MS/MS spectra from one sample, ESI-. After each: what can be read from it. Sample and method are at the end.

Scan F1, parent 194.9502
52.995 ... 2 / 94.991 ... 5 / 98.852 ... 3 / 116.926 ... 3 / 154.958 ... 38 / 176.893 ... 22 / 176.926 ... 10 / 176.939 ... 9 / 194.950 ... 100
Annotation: Likely inorganic or metal-containing ion. Estimated probability 0.80. Retention 21.3 min. Energy setting: 35.

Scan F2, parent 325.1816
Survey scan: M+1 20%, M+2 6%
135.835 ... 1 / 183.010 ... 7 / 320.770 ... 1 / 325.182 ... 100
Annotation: Composition C18H29O3S-; not identified further. This scan alone may not settle the call. Retention 22.8 min. Energy setting: 35.

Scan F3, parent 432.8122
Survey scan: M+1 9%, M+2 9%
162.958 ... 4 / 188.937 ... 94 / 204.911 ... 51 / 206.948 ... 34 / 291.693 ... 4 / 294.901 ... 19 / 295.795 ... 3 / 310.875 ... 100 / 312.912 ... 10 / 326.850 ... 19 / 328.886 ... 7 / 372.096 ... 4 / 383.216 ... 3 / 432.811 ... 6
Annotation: Likely inorganic or metal-containing ion. Estimated probability 0.80. Retention 18.7 min. Energy setting: 35.

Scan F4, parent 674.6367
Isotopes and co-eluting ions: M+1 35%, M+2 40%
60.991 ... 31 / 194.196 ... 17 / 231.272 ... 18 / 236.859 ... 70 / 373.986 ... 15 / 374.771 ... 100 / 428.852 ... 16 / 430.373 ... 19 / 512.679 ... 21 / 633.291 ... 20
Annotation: Likely inorganic or metal-containing ion. Estimated probability 0.80. Retention 19.1 min. Energy setting: 35.

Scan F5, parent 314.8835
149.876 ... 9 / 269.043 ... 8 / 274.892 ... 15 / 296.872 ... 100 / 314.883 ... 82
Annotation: Likely inorganic or metal-containing ion. Estimated probability 0.65. Retention 22.3 min. Energy setting: 35.

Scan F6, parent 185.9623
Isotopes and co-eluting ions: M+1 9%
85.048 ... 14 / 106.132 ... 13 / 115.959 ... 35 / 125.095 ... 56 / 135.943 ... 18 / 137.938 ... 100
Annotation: Likely inorganic or metal-containing ion. Estimated probability 0.80. Retention 23.6 min. Energy setting: 35.

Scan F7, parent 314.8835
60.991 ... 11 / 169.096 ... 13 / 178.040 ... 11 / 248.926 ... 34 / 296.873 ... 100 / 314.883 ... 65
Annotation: Tentative composition C7H9Cl5OP-. Estimated probability 0.58. Retention 17.6 min. Energy setting: 35.

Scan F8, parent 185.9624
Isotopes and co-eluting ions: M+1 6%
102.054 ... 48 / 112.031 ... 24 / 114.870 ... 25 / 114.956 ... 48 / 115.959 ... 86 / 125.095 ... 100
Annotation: Likely inorganic or metal-containing ion. Estimated probability 0.80. Retention 17.6 min. Energy setting: 35.

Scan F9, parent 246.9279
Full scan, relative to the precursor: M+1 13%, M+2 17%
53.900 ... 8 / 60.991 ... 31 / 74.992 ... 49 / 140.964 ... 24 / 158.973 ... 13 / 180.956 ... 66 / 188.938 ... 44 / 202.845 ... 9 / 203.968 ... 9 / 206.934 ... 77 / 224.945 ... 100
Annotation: Likely inorganic or metal-containing ion. Estimated probability 0.80. Retention 18.0 min. Energy setting: 35.

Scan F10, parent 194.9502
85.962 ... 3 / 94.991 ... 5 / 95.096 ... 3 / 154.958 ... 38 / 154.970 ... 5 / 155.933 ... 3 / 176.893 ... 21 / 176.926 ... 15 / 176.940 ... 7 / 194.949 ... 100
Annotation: Likely inorganic or metal-containing ion. Estimated probability 0.80. Retention 22.1 min. Energy setting: 35.

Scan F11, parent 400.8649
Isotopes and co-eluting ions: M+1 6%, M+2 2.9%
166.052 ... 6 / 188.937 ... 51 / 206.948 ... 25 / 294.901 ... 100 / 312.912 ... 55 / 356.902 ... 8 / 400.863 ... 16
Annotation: Likely inorganic or metal-containing ion. Estimated probability 0.80. Retention 17.9 min. Energy setting: 35.

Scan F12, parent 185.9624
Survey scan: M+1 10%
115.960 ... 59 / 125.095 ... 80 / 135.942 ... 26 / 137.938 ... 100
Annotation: Likely inorganic or metal-containing ion. Estimated probability 0.80. Retention 24.7 min. Energy setting: 35.

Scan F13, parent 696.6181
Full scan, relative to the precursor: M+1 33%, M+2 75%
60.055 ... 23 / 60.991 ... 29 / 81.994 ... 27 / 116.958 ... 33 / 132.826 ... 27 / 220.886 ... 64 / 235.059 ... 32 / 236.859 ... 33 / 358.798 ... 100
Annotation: Likely inorganic or metal-containing ion. Estimated probability 0.65. Retention 19.1 min. Energy setting: 35.

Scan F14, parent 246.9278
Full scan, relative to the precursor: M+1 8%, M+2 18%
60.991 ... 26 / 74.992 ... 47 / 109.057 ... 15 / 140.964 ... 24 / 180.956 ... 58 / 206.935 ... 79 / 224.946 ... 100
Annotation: Likely inorganic or metal-containing ion. Estimated probability 0.80. Retention 21.9 min. Energy setting: 35.

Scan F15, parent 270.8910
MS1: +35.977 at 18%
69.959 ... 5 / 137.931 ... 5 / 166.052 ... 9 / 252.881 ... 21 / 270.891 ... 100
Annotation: Likely inorganic or metal-containing ion. Estimated probability 0.65. Retention 20.0 min. Energy setting: 35.

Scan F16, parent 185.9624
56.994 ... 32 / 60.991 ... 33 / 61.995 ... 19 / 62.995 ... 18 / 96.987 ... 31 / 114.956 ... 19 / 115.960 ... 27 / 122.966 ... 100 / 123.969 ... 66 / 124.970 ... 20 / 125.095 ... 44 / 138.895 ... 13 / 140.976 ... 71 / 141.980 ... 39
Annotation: Likely inorganic or metal-containing ion. Estimated probability 0.80. Retention 18.4 min. Energy setting: 35.

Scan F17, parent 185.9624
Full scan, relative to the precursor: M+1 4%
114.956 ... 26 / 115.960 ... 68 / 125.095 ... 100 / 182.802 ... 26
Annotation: Likely inorganic or metal-containing ion. This scan alone may not settle the call. Estimated probability 0.78. Retention 19.7 min. Energy setting: 35.

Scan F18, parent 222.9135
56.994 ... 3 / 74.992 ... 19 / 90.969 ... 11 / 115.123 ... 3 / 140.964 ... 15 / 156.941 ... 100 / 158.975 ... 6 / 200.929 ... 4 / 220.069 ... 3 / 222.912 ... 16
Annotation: Likely inorganic or metal-containing ion. Estimated probability 0.80. Retention 20.4 min. Energy setting: 35.

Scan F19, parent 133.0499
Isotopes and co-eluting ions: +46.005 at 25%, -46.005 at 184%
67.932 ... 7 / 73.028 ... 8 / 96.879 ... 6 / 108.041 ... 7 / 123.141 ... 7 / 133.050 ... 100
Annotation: Tentative composition C5H9O4-. Retention 24.1 min. Energy setting: 35.

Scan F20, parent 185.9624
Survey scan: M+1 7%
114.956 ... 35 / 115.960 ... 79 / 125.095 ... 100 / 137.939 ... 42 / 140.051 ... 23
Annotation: Likely inorganic or metal-containing ion. This scan alone may not settle the call. Estimated probability 0.78. Retention 16.2 min. Energy setting: 35.

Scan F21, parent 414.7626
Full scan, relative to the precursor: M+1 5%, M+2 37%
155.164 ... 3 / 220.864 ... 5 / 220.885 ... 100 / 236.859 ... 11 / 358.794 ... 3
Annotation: Likely inorganic or metal-containing ion. Estimated probability 0.80. Retention 19.2 min. Energy setting: 35.

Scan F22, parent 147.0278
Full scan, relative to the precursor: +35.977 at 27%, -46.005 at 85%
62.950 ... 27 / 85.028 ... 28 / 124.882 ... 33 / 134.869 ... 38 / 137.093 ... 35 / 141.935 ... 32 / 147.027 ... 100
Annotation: Likely inorganic or metal-containing ion. Estimated probability 0.65. Retention 23.2 min. Energy setting: 35.

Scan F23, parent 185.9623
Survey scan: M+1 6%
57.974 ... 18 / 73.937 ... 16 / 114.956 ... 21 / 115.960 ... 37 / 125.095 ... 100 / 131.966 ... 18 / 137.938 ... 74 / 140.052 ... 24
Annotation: Likely inorganic or metal-containing ion. Estimated probability 0.80. Retention 25.2 min. Energy setting: 35.

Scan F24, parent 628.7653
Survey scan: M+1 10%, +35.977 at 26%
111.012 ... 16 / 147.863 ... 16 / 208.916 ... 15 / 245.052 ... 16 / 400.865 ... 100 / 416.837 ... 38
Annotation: Likely inorganic or metal-containing ion. Estimated probability 0.65. Retention 18.6 min. Energy setting: 35.

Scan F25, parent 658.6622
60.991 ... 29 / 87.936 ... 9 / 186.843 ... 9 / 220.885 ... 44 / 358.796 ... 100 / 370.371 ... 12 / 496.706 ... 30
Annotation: Likely inorganic or metal-containing ion. Estimated probability 0.80. Retention 18.9 min. Energy setting: 35.

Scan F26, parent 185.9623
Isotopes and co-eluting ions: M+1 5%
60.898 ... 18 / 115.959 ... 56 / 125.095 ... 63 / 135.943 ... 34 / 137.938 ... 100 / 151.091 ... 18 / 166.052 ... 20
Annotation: Likely inorganic or metal-containing ion. Estimated probability 0.80. Retention 23.2 min. Energy setting: 35.

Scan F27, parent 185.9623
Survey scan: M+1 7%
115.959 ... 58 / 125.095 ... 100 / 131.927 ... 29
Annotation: Likely inorganic or metal-containing ion. This scan alone may not settle the call. Estimated probability 0.78. Retention 22.4 min. Energy setting: 35.

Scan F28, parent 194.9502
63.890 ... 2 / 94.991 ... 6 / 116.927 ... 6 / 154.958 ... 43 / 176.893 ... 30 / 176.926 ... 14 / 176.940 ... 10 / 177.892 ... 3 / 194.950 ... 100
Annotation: Likely inorganic or metal-containing ion. Estimated probability 0.80. The spectrum may be mixed. Retention 17.3 min. Energy setting: 35.

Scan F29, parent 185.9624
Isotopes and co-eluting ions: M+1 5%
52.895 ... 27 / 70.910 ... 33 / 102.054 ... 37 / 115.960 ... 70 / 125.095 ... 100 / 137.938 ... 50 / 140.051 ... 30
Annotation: Likely inorganic or metal-containing ion. This scan alone may not settle the call. Estimated probability 0.78. Retention 16.7 min. Energy setting: 35.

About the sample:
Species: Mus musculus
Instrument: Thermo Q Exactive Orbitrap
Treatment: 13C-glucose infusion of dam for 3 hours
Health: normal pregnancy (euglycemic)
Material: fetal brain
Genotype: wild type dam
Time: embryonic day 18
Run details: chromatography: HILIC; SeQuant ZIC-HILIC (150 x 2.1mm,5um)
Study: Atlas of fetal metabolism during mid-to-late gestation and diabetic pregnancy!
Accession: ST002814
